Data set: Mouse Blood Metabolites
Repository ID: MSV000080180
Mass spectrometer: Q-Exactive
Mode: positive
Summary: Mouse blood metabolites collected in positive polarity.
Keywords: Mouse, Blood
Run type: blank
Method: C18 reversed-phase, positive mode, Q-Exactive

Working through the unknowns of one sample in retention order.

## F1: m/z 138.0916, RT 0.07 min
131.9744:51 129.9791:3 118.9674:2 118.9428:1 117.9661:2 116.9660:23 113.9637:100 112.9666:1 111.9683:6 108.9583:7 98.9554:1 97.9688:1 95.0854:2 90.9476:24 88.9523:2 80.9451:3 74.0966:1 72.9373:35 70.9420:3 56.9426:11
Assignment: Reads as inorganic or metal-containing ion. Confidence 0.80.

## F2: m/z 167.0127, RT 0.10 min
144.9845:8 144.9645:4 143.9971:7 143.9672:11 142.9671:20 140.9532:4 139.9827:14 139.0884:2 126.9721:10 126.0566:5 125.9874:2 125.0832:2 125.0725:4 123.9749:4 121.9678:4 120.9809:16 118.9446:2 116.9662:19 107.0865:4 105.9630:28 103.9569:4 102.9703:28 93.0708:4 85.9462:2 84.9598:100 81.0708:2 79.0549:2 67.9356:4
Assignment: Reads as inorganic or metal-containing ion. Confidence 0.80.

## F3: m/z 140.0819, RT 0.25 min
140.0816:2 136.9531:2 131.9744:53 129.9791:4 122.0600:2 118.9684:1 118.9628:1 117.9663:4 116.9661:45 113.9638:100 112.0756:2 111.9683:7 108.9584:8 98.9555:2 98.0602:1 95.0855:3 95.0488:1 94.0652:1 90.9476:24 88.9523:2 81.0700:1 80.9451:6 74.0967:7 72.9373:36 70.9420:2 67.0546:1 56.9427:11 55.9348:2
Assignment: Ion C6H10N3O+, likely [M+H]+ of C6H9N3O; structure open. Much of the strong signal is not assigned to this ion.
